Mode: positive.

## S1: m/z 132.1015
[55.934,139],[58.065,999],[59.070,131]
Ion C6H14NO2+, likely [M+H]+ of C6H13NO2; structure open. (p = 0.73). It comes off at 0.7 min.
Peak assignments: 58.065: C3H8N+ loss of C3H6O2

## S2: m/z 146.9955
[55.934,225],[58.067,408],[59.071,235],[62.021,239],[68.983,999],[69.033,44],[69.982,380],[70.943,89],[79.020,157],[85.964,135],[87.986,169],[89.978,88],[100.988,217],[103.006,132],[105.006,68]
Reads as inorganic or metal-containing ion. A better scan would help confirm this. (p = 0.76). It comes off at 0.7 min.

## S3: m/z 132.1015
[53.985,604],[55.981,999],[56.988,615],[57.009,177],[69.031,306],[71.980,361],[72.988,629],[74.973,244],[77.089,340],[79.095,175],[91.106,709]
Tentative composition C6H14NO2+. Some main peaks are unassigned, so the spectrum may be mixed. It comes off at 0.7 min.

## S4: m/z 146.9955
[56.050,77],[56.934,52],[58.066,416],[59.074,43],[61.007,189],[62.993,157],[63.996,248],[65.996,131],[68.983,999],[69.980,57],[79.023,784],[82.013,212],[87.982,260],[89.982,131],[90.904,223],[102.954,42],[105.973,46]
Reads as inorganic or metal-containing ion. A better scan would help confirm this. (p = 0.78). It comes off at 0.7 min.

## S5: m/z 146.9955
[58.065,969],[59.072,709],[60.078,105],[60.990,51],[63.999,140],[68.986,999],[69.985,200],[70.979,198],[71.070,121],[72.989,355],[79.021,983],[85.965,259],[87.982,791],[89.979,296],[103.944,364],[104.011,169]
Reads as inorganic or metal-containing ion. A better scan would help confirm this. (p = 0.78). It comes off at 0.7 min.

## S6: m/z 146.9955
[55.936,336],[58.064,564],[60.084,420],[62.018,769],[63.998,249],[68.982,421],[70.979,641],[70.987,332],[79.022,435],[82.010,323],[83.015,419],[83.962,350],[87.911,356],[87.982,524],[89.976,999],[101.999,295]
Reads as inorganic or metal-containing ion. A better scan would help confirm this. (p = 0.77). It comes off at 0.7 min.

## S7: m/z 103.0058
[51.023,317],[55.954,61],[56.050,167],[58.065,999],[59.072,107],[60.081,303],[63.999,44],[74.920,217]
No formula scored well. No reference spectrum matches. It comes off at 0.7 min.

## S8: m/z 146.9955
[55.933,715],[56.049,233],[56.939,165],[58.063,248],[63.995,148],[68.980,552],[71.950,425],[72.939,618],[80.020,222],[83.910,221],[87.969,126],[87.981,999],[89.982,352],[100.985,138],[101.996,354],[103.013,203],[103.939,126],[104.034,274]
Reads as inorganic or metal-containing ion. A better scan would help confirm this. (p = 0.78). It comes off at 0.7 min.

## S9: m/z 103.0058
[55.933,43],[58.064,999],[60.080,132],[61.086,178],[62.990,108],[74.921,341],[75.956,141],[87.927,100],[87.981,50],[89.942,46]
No formula scored well. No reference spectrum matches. It comes off at 0.7 min.

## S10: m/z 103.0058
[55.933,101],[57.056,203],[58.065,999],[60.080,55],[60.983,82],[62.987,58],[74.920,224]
No formula scored well. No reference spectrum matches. It comes off at 0.7 min.

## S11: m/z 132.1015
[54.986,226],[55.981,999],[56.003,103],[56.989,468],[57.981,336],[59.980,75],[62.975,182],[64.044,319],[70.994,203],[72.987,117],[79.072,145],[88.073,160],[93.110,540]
Tentative composition C6H14NO2+. Some main peaks are unassigned, so the spectrum may be mixed. It comes off at 0.7 min.

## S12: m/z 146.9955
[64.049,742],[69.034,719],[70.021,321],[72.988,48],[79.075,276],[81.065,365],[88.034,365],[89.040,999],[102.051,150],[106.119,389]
Tentative composition C4H4ClN2O2+. A better scan would help confirm this. Some main peaks are unassigned, so the spectrum may be mixed. It comes off at 0.7 min.

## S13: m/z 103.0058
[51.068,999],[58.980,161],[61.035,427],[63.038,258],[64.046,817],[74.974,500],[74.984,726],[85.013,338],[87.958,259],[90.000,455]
Reads as inorganic or metal-containing ion. A better scan would help confirm this. (p = 0.78). It comes off at 0.7 min.

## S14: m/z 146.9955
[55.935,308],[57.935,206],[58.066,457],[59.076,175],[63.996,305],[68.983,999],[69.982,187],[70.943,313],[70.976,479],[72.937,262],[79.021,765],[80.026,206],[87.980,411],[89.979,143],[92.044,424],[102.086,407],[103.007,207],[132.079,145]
Reads as inorganic or metal-containing ion. A better scan would help confirm this. (p = 0.78). It comes off at 0.7 min.

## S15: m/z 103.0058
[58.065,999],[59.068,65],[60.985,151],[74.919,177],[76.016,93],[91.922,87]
Reads as inorganic or metal-containing ion. A better scan would help confirm this. (p = 0.75). It comes off at 0.7 min.

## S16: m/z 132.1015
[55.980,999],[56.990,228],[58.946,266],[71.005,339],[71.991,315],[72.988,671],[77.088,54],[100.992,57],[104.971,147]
Ion formula C6H14NO2+; adduct and structure open. Some main peaks are unassigned, so the spectrum may be mixed. It comes off at 0.7 min.

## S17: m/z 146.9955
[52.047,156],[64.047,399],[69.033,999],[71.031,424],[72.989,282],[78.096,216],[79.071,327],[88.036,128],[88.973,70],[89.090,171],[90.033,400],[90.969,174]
Tentative composition C4H4ClN2O2+. A better scan would help confirm this. Some main peaks are unassigned, so the spectrum may be mixed. It comes off at 0.7 min.

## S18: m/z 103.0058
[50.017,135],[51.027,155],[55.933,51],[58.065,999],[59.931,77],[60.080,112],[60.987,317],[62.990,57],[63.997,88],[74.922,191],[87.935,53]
No formula scored well. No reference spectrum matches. It comes off at 0.8 min.

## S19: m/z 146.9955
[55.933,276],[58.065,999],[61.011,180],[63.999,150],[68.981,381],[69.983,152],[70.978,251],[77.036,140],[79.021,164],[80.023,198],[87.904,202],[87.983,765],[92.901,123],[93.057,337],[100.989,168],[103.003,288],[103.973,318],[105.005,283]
Reads as inorganic or metal-containing ion. A better scan would help confirm this. (p = 0.78). It comes off at 0.8 min.

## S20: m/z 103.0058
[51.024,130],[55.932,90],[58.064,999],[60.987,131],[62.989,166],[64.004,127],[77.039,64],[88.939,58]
No formula scored well. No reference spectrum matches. It comes off at 0.8 min.

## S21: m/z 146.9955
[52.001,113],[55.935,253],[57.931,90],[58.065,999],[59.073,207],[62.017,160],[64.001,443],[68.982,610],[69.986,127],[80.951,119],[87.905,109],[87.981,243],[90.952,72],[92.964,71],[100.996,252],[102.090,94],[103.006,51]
Reads as inorganic or metal-containing ion. A better scan would help confirm this. (p = 0.78). It comes off at 0.8 min.

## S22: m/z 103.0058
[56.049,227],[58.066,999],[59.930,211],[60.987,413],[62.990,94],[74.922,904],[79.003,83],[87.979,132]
No formula scored well. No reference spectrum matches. It comes off at 0.8 min.

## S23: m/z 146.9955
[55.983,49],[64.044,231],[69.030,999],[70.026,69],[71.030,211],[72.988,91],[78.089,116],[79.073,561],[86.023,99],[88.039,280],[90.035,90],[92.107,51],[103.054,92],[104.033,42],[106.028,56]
Tentative composition C4H4ClN2O2+. A better scan would help confirm this. Some main peaks are unassigned, so the spectrum may be mixed. It comes off at 0.8 min.

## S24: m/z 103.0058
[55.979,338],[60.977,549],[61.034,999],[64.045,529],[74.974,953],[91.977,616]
Reads as inorganic or metal-containing ion. A better scan would help confirm this. (p = 0.78). It comes off at 0.8 min.

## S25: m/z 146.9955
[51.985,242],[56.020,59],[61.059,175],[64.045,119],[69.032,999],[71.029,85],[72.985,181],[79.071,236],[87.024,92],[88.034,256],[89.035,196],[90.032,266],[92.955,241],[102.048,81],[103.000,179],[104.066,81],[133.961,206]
Tentative composition C4H4ClN2O2+. A better scan would help confirm this. Some main peaks are unassigned, so the spectrum may be mixed. It comes off at 0.8 min.

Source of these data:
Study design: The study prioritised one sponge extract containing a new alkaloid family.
Run details: run type: standard; method: UPLC-QTOF MS/MS, Agilent 6545
Project: Marine Specimens Lab
Accession: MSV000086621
